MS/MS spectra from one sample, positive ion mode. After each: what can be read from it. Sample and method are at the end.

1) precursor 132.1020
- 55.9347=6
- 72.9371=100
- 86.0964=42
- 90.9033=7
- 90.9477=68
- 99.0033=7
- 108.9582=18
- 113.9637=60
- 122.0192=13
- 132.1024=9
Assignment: The ion is C6H14NO2+. Some main peaks are unassigned, so the spectrum may be mixed. Retention 6.5 min.

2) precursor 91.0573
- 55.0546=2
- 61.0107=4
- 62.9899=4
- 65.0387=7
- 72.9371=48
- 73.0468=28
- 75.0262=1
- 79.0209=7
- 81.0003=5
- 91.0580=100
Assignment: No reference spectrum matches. No confident formula. Neutral losses: H2O to 73.0468. Retention 6.4 min.

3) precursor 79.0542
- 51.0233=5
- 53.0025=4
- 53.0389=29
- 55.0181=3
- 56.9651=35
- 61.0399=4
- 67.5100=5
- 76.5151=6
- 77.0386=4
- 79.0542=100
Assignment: The ion is C6H7+. Retention 6.5 min.

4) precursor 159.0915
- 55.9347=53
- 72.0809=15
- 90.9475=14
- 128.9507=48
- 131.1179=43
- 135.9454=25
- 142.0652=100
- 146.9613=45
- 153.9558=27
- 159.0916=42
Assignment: C10H11N2+; most likely C10H10N2 as [M+H]+. No structure assigned. Some main peaks are unassigned, so the spectrum may be mixed. Retention 6.5 min.

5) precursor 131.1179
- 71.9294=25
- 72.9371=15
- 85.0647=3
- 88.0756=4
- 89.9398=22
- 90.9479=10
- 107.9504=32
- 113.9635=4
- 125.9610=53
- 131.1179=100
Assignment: The ion is C6H15N2O+. Some main peaks are unassigned, so the spectrum may be mixed. Retention 6.4 min.

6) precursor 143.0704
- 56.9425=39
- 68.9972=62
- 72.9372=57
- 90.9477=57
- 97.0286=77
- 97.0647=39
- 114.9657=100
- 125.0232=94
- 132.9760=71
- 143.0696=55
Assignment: Best ion formula, uncertain: C7H11O3+. Retention 6.5 min.

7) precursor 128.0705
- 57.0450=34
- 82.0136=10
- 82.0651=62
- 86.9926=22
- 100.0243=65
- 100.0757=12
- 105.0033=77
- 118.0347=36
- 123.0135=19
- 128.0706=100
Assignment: Best ion formula, uncertain: C6H10NO2+. Retention 6.4 min.

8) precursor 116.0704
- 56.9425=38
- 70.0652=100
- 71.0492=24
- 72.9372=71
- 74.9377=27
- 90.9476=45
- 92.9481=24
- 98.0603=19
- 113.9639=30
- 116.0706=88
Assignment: Likely Proline, O=C(O)C1CCCN1 (C5H9NO2, [M+H]+). Retention 6.4 min.

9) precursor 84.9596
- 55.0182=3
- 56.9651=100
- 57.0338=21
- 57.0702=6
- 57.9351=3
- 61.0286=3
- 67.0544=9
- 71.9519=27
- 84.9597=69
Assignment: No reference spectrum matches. No confident formula. Neutral losses: CO to 56.9651. Retention 6.5 min.

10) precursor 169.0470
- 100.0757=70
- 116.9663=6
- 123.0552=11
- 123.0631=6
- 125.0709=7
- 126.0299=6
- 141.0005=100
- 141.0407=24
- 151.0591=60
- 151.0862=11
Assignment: Best ion formula, uncertain: C6H10NaO4+. Another ion of the same compound would help confirm this. Some main peaks are unassigned, so the spectrum may be mixed. Retention 6.5 min.

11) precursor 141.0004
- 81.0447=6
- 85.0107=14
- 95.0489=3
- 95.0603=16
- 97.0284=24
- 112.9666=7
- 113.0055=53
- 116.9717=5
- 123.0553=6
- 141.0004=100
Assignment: Best ion formula, uncertain: C6H5O2S+. Estimated probability 0.78. Retention 6.5 min.
Fragment ions: 85.0107: C4H5S+ loss of C2O2; 97.0284: C5H5O2+ loss of CS; 113.0055: C5H5OS+ loss of CO; 141.0004: C6H5O2S+ precursor

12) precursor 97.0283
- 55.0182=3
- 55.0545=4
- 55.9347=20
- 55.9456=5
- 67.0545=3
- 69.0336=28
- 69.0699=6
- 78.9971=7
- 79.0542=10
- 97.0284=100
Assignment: Best ion formula, uncertain: C5H5O2+. Retention 6.4 min.

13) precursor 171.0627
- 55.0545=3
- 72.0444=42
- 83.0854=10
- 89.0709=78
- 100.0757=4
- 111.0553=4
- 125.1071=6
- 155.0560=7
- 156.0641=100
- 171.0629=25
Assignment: Best ion formula, uncertain: C6H12NaO4+. The call may need more than this one scan. Retention 6.4 min.

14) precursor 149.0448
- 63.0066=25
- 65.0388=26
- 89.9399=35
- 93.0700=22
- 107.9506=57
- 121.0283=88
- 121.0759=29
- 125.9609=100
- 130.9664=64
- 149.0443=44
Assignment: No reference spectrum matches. No confident formula. Retention 6.5 min.

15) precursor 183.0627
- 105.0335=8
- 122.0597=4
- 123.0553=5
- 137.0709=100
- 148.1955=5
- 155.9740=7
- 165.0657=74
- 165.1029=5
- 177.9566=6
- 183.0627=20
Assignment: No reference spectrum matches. No confident formula. Low-mass fragments fit 137.0709 C7H9N2O+, 123.0553 C6H7N2O+. Retention 6.5 min.

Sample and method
Species: Homo sapiens
Preparation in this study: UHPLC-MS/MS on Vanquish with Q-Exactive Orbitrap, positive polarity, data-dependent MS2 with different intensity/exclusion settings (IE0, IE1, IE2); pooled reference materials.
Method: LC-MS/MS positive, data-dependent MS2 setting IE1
Treatment: smokers
Material: urine
Data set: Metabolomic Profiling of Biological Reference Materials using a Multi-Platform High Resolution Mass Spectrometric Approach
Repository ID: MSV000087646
